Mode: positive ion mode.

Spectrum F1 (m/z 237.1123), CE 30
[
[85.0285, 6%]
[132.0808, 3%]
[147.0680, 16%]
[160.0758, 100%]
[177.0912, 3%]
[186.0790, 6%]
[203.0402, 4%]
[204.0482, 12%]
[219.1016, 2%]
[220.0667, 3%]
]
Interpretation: Composition C13H17O4+; not identified further. A better scan would help confirm this. Some main peaks are unassigned, so the spectrum may be mixed. The spectrum may be mixed. It comes off at 6.0 min.

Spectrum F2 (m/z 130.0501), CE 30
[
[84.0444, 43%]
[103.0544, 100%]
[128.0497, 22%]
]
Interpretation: Losses from the precursor: CH2O2 to 84.0444. Composition C5H8NO3+; not identified further. A better scan would help confirm this. The spectrum may be mixed. It comes off at 6.0 min.

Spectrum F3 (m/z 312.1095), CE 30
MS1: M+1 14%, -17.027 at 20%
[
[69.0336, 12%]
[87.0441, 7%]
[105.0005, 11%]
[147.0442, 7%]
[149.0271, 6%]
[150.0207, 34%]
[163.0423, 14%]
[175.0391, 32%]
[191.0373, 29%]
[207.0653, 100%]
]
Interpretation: Low-mass fragments fit 87.0441 C4H7O2+, 69.0336 C4H5O+. No confident formula. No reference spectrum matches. It comes off at 6.0 min.

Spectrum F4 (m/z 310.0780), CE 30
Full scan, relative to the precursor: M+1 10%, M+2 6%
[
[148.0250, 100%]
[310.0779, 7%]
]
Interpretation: Losses from the precursor: C6H10O5 to 148.0250. Best ion formula, uncertain: C11H20NO5S2+. It comes off at 6.0 min.
Candidates for C11H19NO5S2 [M+H]+, with the chance of each: 12% CSC=CCC(=N)SC1OC(CO)C(O)C(O)C1O (in silico) | 88% not listed

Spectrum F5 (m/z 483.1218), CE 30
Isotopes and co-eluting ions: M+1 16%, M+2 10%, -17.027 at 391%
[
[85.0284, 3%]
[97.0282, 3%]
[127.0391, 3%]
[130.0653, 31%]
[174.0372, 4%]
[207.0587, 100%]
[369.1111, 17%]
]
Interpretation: Assigned ions: 207.0587 C10H11N2OS+, 130.0653 C9H8N+. Best ion formula, uncertain: C16H27N4O9S2+. It comes off at 6.0 min.

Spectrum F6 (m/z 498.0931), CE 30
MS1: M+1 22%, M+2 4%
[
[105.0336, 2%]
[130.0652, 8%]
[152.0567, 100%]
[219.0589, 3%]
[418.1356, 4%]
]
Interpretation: Fragment formulas: 152.0567 C5H6N5O+, 130.0652 C9H8N+. C18H20N5O10S+; most likely C18H19N5O10S as [M+H]+. No structure assigned. Likely class: Purine nucleosides. It comes off at 6.0 min.

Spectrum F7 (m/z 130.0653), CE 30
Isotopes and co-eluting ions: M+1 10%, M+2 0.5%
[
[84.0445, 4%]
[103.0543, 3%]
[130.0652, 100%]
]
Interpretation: Losses from the precursor: HCN to 103.0543. Composition C9H8N+; not identified further. It comes off at 6.0 min.

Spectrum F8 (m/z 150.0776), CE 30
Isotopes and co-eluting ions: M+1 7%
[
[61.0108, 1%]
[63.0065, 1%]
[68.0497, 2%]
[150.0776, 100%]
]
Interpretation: C6H8N5+; most likely C6H7N5 as [M+H]+. No structure assigned. It comes off at 6.0 min.
Candidates for C6H7N5 [M+H]+, with the chance of each: 17% CNc1ncnc2nc[nH]c12 | 83% not listed

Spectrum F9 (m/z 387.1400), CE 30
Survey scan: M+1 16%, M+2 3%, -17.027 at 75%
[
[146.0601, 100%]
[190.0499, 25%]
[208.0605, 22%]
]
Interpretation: Peaks explained: 208.0605 C10H10NO4+, 190.0499 C10H8NO3+, 146.0601 C9H8NO+. C16H23N2O9+; most likely C16H19NO9 as [M+NH4]+. No structure assigned. It comes off at 6.1 min.
Candidates for C16H19NO9 [M+NH4]+, with the chance of each: 29% O=C(O)CC1(OC2OC(CO)C(O)C(O)C2O)C(=O)Nc2ccccc21 | 18% O=C(O)CC1(O)C(=O)N(C2OC(CO)C(O)C(O)C2O)c2ccccc21 | 8% O=C(O)C1=CC(O)c2cccc(OC3OC(CO)C(O)C(O)C3O)c2N1 | 45% not listed

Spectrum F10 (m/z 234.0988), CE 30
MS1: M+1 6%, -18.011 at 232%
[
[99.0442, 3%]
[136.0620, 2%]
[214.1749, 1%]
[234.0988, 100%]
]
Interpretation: Best ion formula, uncertain: C10H12N5O2+. Likely class: Imidazopyrimidines. It comes off at 6.1 min.
Candidates for C10H11N5O2 [M+H]+, with the chance of each: 10% CC(=CCn1cnc2ncnc-2c1N)C(=O)O (in silico) | 3% 6-(6-aminopurin-9-yl)-3,6-dihydro-2H-pyran-3-ol, Nc1ncnc2c1ncn2C1C=CC(O)CO1 | 87% not listed

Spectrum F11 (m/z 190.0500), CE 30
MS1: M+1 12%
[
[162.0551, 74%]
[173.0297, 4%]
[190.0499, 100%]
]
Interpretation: Losses from the precursor: CO to 162.0551. Tentatively Kynurenic acid, O=C(O)c1cc(=O)c2ccccc2[nH]1 (C10H7NO3, [M+H]+). It comes off at 6.1 min.
Candidates for C10H7NO3 [M+H]+, with the chance of each: 52% Kynurenic acid, O=C(O)c1cc(=O)c2ccccc2[nH]1 | 7% 8-hydroxy-2-quinolinecarboxylic acid, O=C(O)c1ccc2cccc(O)c2n1 | 41% not listed

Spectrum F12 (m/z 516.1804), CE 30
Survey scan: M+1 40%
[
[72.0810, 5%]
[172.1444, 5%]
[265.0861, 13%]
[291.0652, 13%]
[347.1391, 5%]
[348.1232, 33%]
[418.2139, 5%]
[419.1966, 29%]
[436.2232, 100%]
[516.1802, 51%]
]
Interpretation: Losses from the precursor: SO3 to 436.2232. Fragment formulas: 436.2232 C25H30N3O4+, 419.1966 C25H27N2O4+, 72.0810 C4H10N+. Tentatively cadabicine sulfate, O=C1C=Cc2ccc(OS(=O)(=O)O)c(c2)Oc2ccc(cc2)C=CC(=O)NCCCNCCCCN1 or a related isomer (C25H29N3O7S, [M+H]+). Likely class: Macrolactams. It comes off at 6.1 min.
Candidates for C25H29N3O7S [M+H]+, with the chance of each: 33% cadabicine sulfate, O=C1C=Cc2ccc(OS(=O)(=O)O)c(c2)Oc2ccc(cc2)C=CC(=O)NCCCNCCCCN1 | 5% O=C1C=Cc2ccc(cc2)Oc2cc(ccc2OS(=O)(=O)O)C=CC(=O)NCCCNCCCCN1 (in silico) | 62% not listed

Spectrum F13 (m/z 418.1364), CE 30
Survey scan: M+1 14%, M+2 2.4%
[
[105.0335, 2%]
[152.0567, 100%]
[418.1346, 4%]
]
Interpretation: C18H20N5O7+; most likely C18H19N5O7 as [M+H]+. No structure assigned. Likely class: Purine nucleosides. It comes off at 6.1 min.

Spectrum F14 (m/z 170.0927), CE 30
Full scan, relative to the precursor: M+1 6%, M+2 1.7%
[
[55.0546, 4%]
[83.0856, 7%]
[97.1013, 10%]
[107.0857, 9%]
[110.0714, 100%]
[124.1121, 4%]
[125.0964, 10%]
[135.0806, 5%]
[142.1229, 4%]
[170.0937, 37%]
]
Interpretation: Losses from the precursor: C2H4O2 to 110.0714. Likely Histidine methyl ester, COC(=O)C(N)Cc1c[nH]cn1 (C7H11N3O2, [M+H]+). Likely class: Carboxylic acids and derivatives. It comes off at 6.1 min.
Candidates for C7H11N3O2 [M+H]+, with the chance of each: 78% Histidine methyl ester, COC(=O)C(N)Cc1c[nH]cn1 | 22% not listed

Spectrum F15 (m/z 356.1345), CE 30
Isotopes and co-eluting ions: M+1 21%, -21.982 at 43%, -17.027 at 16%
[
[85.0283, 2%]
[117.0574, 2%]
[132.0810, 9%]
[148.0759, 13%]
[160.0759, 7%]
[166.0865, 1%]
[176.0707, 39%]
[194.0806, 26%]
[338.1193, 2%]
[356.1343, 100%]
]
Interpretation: Losses from the precursor: C6H10O5 to 194.0806, C6H12O6 to 176.0707. Main product ions: 194.0806 C10H12NO3+, 176.0707 C10H10NO2+, 148.0759 C9H10NO+. Best ion formula, uncertain: C16H22NO8+. It comes off at 6.1 min.

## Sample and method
Organism: Arabidopsis thaliana
Mass spectrometer: Thermo Q Exactive HF hybrid Orbitrap
Method: HILIC amide, positive mode
Material: plant tissue
Title: Arabidopsis Nit1 knockout metabolomics
